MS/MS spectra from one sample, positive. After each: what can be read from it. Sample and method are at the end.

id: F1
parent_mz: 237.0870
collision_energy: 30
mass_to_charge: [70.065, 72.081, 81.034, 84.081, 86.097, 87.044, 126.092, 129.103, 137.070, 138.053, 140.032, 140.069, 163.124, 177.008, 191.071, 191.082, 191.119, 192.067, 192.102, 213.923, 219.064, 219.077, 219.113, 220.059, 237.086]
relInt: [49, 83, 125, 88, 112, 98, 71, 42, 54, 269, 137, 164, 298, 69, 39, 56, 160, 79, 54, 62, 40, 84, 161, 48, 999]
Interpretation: C9H14N2NaO4+; most likely C9H14N2O4 as [M+Na]+. No structure assigned. Confidence 0.71.
Annotated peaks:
- 237.086 = C9H14N2NaO4+ precursor
- 220.059 = C9H11NNaO4+ (loss of NH3)
- 140.069 = C5H11NNaO2+ (loss of C4H3NO2)
- 140.032 = C4H7NNaO3+ (loss of C5H7NO)
- 138.053 = C5H9NNaO2+ (loss of C4H5NO2)
- 137.070 = C5H10N2NaO+
- 129.103 = C6H13N2O+
- 126.092 = C7H12NO+
- 87.044 = C4H7O2+
- 86.097 = C5H12N+
- 84.081 = C5H10N+
- 81.034 = C5H5O+
- 72.081 = C4H10N+
- 70.065 = C4H8N+

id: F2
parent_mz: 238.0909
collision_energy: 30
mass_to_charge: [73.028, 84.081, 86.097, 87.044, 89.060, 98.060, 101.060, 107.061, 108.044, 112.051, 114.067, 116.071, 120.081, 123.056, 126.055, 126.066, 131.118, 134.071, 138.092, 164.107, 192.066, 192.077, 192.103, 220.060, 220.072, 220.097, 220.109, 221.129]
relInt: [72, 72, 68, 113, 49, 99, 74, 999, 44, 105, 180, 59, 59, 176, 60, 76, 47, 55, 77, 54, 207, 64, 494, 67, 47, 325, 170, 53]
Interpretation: Best ion formula, uncertain: C11H13N2O4+. What was isolated is the M+1 isotope of that ion.

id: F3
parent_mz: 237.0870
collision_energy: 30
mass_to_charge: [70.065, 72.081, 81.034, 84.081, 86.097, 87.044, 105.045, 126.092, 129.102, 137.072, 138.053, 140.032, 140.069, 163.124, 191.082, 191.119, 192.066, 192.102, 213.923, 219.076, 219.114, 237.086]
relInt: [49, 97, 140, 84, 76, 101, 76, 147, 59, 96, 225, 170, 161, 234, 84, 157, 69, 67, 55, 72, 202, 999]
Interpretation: Best ion formula, uncertain: C11H13N2O4+. A better scan would help confirm this.

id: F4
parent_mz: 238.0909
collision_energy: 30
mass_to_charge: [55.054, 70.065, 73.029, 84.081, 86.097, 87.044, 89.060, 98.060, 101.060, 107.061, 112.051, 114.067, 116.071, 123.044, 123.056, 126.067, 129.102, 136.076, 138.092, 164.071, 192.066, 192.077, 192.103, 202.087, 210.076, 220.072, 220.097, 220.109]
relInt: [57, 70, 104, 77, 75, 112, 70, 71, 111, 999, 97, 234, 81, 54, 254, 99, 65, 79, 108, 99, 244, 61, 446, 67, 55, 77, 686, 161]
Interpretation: Tentatively Formylkynurenine, NC(CC(=O)c1ccccc1NC=O)C(=O)O or a related isomer (C11H12N2O4, [M+H]+). What was isolated is the M+1 isotope of that ion. Confidence 0.60.

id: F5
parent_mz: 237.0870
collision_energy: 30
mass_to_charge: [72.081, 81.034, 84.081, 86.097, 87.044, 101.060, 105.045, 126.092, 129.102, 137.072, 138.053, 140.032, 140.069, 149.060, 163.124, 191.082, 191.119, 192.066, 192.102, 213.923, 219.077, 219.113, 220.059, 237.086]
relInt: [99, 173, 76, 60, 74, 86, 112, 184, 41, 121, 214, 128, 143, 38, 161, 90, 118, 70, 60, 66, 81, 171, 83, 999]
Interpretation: Best ion formula, uncertain: C11H13N2O4+. A better scan would help confirm this.

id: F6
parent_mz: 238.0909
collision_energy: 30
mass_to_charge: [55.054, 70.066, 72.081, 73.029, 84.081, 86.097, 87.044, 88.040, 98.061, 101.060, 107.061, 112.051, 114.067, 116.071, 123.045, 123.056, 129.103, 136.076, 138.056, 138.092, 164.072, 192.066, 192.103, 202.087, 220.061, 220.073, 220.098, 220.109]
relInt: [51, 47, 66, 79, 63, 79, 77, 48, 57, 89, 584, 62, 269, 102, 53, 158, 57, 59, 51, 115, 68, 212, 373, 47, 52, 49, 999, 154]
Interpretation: Best ion formula, uncertain: C11H13N2O4+. What was isolated is the M+1 isotope of that ion.

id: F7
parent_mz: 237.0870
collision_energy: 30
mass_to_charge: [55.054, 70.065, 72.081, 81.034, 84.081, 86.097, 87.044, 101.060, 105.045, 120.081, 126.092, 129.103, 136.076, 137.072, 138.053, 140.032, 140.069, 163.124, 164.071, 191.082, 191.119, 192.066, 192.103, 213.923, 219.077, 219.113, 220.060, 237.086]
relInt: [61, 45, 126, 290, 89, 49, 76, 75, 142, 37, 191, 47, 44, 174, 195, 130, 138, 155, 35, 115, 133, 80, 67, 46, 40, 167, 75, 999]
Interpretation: Best ion formula, uncertain: C11H13N2O4+. A better scan would help confirm this.

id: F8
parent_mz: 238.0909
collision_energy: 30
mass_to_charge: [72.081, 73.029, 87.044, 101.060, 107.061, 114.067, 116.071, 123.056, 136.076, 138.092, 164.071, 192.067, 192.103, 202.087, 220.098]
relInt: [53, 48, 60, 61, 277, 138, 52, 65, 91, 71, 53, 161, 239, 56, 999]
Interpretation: Best ion formula, uncertain: C11H13N2O4+. What was isolated is the M+1 isotope of that ion.

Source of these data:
Acquired on: Thermo Orbitrap Exploris 480
Preparation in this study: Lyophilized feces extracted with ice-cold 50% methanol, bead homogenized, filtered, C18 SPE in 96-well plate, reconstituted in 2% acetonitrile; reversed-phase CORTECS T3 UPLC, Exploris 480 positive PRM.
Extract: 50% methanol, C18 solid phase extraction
Clinical group: healthy control
Material: feces
Run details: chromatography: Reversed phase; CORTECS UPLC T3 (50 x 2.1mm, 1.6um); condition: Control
Dataset: Fast Targeted Metabolomics for Analyzing Metabolic Diversity of Bacterial Indole Derivatives - fecal samples
Repository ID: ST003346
